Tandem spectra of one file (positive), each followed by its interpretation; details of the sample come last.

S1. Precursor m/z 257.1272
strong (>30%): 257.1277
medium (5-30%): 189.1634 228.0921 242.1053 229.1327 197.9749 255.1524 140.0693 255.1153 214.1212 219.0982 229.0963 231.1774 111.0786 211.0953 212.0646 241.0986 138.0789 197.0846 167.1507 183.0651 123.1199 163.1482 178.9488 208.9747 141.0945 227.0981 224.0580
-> Best ion formula, uncertain: C15H17N2O2+. A better scan would help confirm this. Observed at 3.0 min.

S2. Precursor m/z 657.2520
strong (>30%): 657.2560 [C32H42NaO13+ precursor]
medium (5-30%): 525.2120 539.2263 570.2418 511.2323
weak (<5%): 540.2355 512.2449 526.2188 597.2278 [C30H38NaO11+ loss of C2H4O2] 598.2336 553.2433 541.2256 527.2162 654.2093 527.2507 535.2352 495.2370 538.2064 558.2491 585.2715 655.2281 480.2555 545.3033 388.2772 411.2121 616.2051 510.2139 640.9143
-> Best ion formula, uncertain: C32H42NaO13+. Observed at 3.9 min.

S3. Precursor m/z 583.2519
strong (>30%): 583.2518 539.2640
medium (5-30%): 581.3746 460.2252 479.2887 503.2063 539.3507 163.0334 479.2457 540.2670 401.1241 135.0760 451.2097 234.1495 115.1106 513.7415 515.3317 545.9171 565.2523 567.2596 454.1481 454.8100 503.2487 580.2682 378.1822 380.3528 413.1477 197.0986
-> Best ion formula, uncertain: C30H40NaO10+. Observed at 6.3 min.

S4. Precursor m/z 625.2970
strong (>30%): 625.3019 [C36H41N4O6+ precursor]
medium (5-30%): 538.2588 [C34H36NO5+ loss of C2H5N3O] 581.3126 [C35H41N4O4+ loss of CO2] 539.2626 [C32H35N4O4+ loss of C4H6O2] 552.2645 580.2910 451.2242 583.3185 551.2664 [C33H35N4O4+ loss of C3H6O2] 422.2403 553.2734 [C34H37N2O5+ loss of C2H4N2O] 542.1426 579.2897 537.2534 [C32H33N4O4+ loss of C4H8O2] 523.2333 [C31H31N4O4+] 384.1700 429.2530 466.2140 465.2254 533.2521 [C33H33N4O3+ loss of C3H8O3] 590.7230 309.3004 421.2356 507.2774 582.3125 399.6622 147.1164 [C11H15+] 456.4921
-> Best ion formula, uncertain: C36H41N4O6+. A better scan would help confirm this. Observed at 6.5 min.

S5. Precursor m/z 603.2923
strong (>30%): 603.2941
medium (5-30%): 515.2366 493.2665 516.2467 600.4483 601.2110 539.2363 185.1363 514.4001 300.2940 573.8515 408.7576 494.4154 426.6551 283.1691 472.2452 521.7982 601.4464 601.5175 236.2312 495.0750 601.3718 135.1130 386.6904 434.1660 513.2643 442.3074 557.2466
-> Best ion formula, uncertain: C35H40N4NaO4+. Another ion of the same compound would help confirm this. Observed at 7.6 min.

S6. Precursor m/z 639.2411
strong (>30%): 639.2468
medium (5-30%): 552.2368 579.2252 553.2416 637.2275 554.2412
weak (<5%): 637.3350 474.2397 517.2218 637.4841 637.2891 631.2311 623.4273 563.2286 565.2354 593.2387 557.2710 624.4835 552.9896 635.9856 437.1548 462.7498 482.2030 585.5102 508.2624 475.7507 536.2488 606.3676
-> Best ion formula, uncertain: C32H40NaO12+. Observed at 8.3 min.

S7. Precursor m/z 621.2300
strong (>30%): 621.2354 [C32H38NaO11+ precursor] 538.2564 491.2075 536.2426 492.2122 478.2320 503.2443 565.2456 592.4659 591.4735 474.2417
medium (5-30%): 521.2552 465.2243 475.2415 [C28H36NaO5+] 499.2129 534.2162 547.2256 [C30H36NaO8+ loss of C2H2O3] 523.2326 607.2651 618.4628 548.2363 520.2109 466.2332 606.2460 509.2198 502.2314 539.2590 532.2015
-> Best ion formula, uncertain: C32H38NaO11+. Observed at 8.5 min.

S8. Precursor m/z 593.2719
strong (>30%): 593.2739 [C32H42NaO9+ precursor] 533.2527
medium (5-30%): 534.2528 491.2074 505.2144 [C28H34NaO7+ loss of C4H8O2] 431.1808 [C25H28NaO5+] 460.2195 506.2268 535.2692
weak (<5%): 211.0223 425.8166 564.2368 383.7682 409.1519 [C20H25O9+] 519.2424 [C31H35O7+ loss of CH7NaO2] 316.1212 578.2747 590.5167 432.1894 245.1234 591.4086 105.0744 503.2545 565.2779 [C31H42NaO8+ loss of CO] 461.2394 363.1386 [C17H24NaO7+] 526.8110 531.4947
-> Best ion formula, uncertain: C32H42NaO9+. Observed at 8.8 min.

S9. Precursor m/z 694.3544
strong (>30%): 676.3501 [C40H46N5O5+ loss of H2O] 694.3599 [C40H48N5O6+ precursor] 677.3524 692.3444 674.3330
medium (5-30%): 675.3386 600.3340 501.2263 601.3339 678.3542 617.3353 588.3378 589.3354 503.2472 618.3442 [C38H44N5O3+ loss of C2H4O3] 679.3593
weak (<5%): 465.2256 447.2516 616.3251 [C38H42N5O3+ loss of C2H6O3] 649.3566 605.3370 502.2350 692.4635 226.9492 492.2375 466.2355 544.3421 602.3408
-> Likely formula C40H47N5O6 ([M+H]+, ion C40H48N5O6+). Observed at 9.3 min.

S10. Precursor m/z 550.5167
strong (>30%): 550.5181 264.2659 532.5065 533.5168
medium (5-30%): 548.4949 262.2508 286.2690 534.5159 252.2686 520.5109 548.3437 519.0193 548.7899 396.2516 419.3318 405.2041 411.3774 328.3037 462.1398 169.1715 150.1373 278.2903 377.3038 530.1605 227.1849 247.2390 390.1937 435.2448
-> Probably Cer 35:2;O2, C35H67NO3, as [M+H]+. Observed at 9.4 min.

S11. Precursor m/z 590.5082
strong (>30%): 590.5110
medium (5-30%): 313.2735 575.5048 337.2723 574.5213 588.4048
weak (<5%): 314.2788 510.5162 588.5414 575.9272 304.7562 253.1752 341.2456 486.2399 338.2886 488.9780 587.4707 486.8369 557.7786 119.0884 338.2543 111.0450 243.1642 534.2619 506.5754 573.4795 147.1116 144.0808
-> Ion formula C35H69NNaO4+; adduct and structure open. Another ion of the same compound would help confirm this. Observed at 9.4 min.

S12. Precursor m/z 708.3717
strong (>30%): 690.3618 [C41H48N5O5+ loss of H2O] 691.3668 600.3321 708.3702 [C41H50N5O6+ precursor]
medium (5-30%): 601.3361 617.3306 501.2270 692.3677 421.2388 706.3487 616.3155 447.2536 590.3599 544.3373 503.2408 502.2330 485.2362 589.8751 689.3564 465.2306 664.3821 [C40H50N5O4+ loss of CO2] 556.3113 588.3382 372.1822 426.1400 520.2533 493.2683 532.2432
-> Best ion formula, uncertain: C41H50N5O6+. A better scan would help confirm this. Observed at 9.6 min.

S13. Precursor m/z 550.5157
strong (>30%): 532.5074 [C35H66NO2+ loss of H2O] 262.2530 [C18H32N+]
medium (5-30%): 514.5026 [C35H64NO+ loss of 2 H2O] 533.5107 550.5224 [C35H68NO3+ precursor] 515.5016 250.2564 535.2576 547.4426 263.2517 534.5103 280.2642 [C18H34NO+] 501.3592 270.1421 533.2770 298.2097 405.7556 505.3513 548.4944 165.0900 [C10H13O2+] 303.2074 502.4944 [C34H64NO+ loss of CH4O2] 516.7797 547.4817 547.8312 123.1180 [C9H15+] 276.2669 [C19H34N+] 169.0802
-> Probably Cer 35:2;O2, C35H67NO3, as [M+H]+. Observed at 9.9 min.

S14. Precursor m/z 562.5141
strong (>30%): 544.5074 [C36H66NO2+ loss of H2O] 545.5078
medium (5-30%): 260.2367 [C18H30N+] 145.0963 285.2955 546.5096 175.1457 243.2074 261.2435 [C15H33O3+] 284.2965 [C18H38NO+] 526.4869 430.9029 118.0780 376.3481 362.9237 142.9382 295.2202 492.4195 479.3676 475.2367 495.4390 140.0852 159.1124 283.2685 560.4307 525.2160 166.0812 107.0706 [C4H11O3+]
-> Tentatively the lipid Cer 36:3;O2 (C36H67NO3, [M+H]+). Observed at 9.9 min.

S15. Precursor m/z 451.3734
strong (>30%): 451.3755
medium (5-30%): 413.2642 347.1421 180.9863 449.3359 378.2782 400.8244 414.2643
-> Best ion formula, uncertain: C26H52NaO4+. Possibly formed in the source. Observed at 10.3 min.

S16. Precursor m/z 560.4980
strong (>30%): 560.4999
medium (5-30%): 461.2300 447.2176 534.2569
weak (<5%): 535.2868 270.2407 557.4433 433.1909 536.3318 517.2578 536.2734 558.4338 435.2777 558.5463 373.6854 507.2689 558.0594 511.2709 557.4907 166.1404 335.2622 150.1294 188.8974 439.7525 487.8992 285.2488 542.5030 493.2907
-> Ion formula C34H67NNaO3+; adduct and structure open. Another ion of the same compound would help confirm this. Observed at 10.6 min.

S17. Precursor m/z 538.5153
strong (>30%): 264.2682 [C18H34N+] 520.5090 [C34H66NO2+ loss of H2O] 521.5129
medium (5-30%): 265.2704 282.2780 [C18H36NO+] 208.2062 [C14H26N+] 236.2360 [C16H30N+] 502.4984 [C34H64NO+ loss of 2 H2O] 536.6129 237.2376 522.5051 252.2657 [C17H34N+] 226.2212 266.2784 503.5056
weak (<5%): 536.2612 209.2067 312.3267 292.3013 521.5762 101.0677 227.0920 110.1074 284.3157 196.2043 253.2763 265.3201 283.2793
-> Tentatively the lipid Cer 34:1;O2 (C34H67NO3, [M+H]+). Observed at 10.7 min.

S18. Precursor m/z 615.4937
strong (>30%): 313.2710 [C19H37O3+] 615.4930 [C39H67O5+ precursor] 314.2723
medium (5-30%): 285.2189 [C20H29O+] 613.4680 267.2096 [C20H27+] 359.2585 [C23H35O3+] 201.1655 [C15H21+] 286.2202 272.1672 613.5226 226.9529 239.2312 317.2851 [C22H37O+] 598.4920
weak (<5%): 611.8913 203.1521 204.1564 599.5035 191.1401 612.8813 287.2226 331.2834 [C19H39O4+] 600.5370 157.1045 215.1410 [C15H19O+] 601.5276 237.1516
-> Best ion formula, uncertain: C39H67O5+. Observed at 10.9 min.

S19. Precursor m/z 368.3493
strong (>30%): 368.3509 [C23H46NO2+ precursor] 282.3150 [C19H40N+ loss of C4H6O2] 326.3415 [C21H44NO+ loss of C2H2O]
medium (5-30%): 283.3192 327.3447 308.3294 [C21H42N+ loss of C2H4O2] 325.3379 135.0039 145.8249 144.1019 [C7H14NO2+] 126.1354 184.8951 133.9030 198.0799 280.8954 366.2468
weak (<5%): 169.7954 299.1939 309.3321 366.1197 301.1745 327.1750 337.3438 252.8739 301.2078 253.8241 313.3345 312.3205
-> Best ion formula, uncertain: C23H46NO2+. Observed at 11.4 min.

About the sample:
Organism: Cyanobacteria
Instrument: maXis
Preparation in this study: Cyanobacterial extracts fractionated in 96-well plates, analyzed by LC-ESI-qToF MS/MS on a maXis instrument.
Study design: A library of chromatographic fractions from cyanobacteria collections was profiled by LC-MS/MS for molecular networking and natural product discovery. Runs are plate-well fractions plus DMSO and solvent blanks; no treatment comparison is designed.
Method: LC-ESI-qToF MS/MS, maXis
Study: Cyanobacteria
